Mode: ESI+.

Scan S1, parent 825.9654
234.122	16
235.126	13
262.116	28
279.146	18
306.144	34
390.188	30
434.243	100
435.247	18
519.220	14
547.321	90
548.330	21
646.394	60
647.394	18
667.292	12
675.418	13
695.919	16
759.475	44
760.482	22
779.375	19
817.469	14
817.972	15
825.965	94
No confident formula. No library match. Elutes at 326 s.

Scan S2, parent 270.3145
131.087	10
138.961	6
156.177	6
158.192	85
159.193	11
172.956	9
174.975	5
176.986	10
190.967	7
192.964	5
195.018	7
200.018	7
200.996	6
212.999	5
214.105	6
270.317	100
Ion formula probably C18H40N+. A better scan would help confirm this. Much of the strong signal is not assigned to this ion. Elutes at 401 s.

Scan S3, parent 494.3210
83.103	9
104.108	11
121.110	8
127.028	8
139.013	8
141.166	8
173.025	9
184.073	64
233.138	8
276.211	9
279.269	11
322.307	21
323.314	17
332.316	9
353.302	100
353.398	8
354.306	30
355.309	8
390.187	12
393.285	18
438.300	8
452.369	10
Ion formula probably C24H49NO7P+. Class: Glycerophospholipids. Elutes at 430 s.
Peaks: 438.300 = C21H45NO6P+ loss of C3H4O; 353.302 = C22H41O3+; 332.316 = C19H42NO3+; 322.307 = C21H40NO+; 279.269 = C19H35O+; 184.073 = C5H15NO4P+

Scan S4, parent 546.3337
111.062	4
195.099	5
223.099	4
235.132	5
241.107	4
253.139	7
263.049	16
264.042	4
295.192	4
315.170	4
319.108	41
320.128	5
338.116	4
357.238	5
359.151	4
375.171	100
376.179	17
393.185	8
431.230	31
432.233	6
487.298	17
Formula candidates: C30H48N3O4S+ (score 0.13, explains 90%). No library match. Elutes at 490 s.

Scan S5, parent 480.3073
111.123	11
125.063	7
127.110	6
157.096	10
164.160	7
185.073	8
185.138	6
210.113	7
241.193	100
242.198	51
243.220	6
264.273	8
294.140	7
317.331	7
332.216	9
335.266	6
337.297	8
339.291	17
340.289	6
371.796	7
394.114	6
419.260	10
Ion formula probably C23H47NO7P+. The call may need more than this one scan. Elutes at 498 s.
Peaks: 241.193 = C18H25+; 210.113 = C11H16NO3+; 127.110 = C8H15O+

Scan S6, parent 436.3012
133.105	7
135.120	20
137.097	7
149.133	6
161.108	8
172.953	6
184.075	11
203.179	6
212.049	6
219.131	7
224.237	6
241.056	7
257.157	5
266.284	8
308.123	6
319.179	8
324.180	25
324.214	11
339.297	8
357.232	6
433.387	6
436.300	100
Fragments with one fitting formula: 149.133 C11H17+, 137.097 C9H13O+. No confident formula. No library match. Elutes at 513 s.

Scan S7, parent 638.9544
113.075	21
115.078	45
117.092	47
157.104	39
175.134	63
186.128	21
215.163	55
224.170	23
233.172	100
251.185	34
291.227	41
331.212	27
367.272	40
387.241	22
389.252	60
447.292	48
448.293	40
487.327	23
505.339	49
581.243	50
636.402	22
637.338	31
Fragments with one fitting formula: 117.092 C6H13O2+. No confident formula. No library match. Elutes at 517 s.

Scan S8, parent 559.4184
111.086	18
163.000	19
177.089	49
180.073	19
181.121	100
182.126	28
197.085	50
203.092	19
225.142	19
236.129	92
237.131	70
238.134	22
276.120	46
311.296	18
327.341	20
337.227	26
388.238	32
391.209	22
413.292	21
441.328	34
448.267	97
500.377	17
No confident formula. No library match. Elutes at 574 s.

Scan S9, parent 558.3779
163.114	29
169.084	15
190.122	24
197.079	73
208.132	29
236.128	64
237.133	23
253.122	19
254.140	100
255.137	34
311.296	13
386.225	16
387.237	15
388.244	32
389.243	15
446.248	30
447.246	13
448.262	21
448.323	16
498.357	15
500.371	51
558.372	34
Neutral losses: C2H4O2 to 498.357. No confident formula. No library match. Elutes at 579 s.

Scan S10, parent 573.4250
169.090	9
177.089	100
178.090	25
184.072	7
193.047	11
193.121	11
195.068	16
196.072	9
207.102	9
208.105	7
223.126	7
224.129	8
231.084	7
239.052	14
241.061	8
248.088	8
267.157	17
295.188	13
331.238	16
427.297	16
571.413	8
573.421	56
Ion formula probably C32H62O6P+. Another ion of the same compound would help confirm this. Elutes at 593 s.
Peaks: 573.421 = C32H62O6P+ precursor; 427.297 = C24H44O4P+; 331.238 = C18H36O3P+; 241.061 = C11H14O4P+; 207.102 = C12H15O3+; 193.121 = C12H17O2+; 177.089 = C11H13O2+

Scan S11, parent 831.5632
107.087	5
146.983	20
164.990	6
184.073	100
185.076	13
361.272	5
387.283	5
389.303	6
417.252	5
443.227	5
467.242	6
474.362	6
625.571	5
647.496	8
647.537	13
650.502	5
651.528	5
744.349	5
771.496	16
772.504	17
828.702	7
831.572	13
Tentatively the lipid PC 40:8 (C48H80NO8P, [M+H]+). What was isolated is the M+1 isotope of that ion. Elutes at 600 s.

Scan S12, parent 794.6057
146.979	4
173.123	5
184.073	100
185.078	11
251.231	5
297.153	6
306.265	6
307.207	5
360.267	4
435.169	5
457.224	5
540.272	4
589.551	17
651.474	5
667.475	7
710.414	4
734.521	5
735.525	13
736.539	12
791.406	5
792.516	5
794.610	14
Likely formula C46H84NO7P ([M+H]+, ion C46H85NO7P+). Class: Glycerophospholipids. A better scan would help confirm this. Elutes at 724 s.
Peaks: 794.610 = C46H85NO7P+ precursor; 735.525 = C43H76O7P+ loss of C3H9N; 651.474 = C38H68O6P+; 589.551 = C39H73O3+; 307.207 = C22H27O+; 306.265 = C16H36NO4+; 184.073 = C5H15NO4P+

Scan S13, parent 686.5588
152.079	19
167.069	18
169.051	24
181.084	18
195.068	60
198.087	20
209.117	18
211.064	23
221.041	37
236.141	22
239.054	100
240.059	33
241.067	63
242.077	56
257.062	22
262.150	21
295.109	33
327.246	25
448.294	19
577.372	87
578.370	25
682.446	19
Ion formula probably C39H76NO8+. A better scan would help confirm this. Elutes at 756 s.

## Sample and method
Source: Homo sapiens
Mass spectrometer: maXis
Study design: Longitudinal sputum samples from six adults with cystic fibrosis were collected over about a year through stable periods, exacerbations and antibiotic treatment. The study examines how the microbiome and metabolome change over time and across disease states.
Material: sputum
Clinical group: cystic fibrosis
Extract: ethyl acetate and methanol
Method: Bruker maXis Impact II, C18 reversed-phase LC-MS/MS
Data set: Longitudinal CF Sputum Samples
Keywords: Cystic Fibrosis
Repository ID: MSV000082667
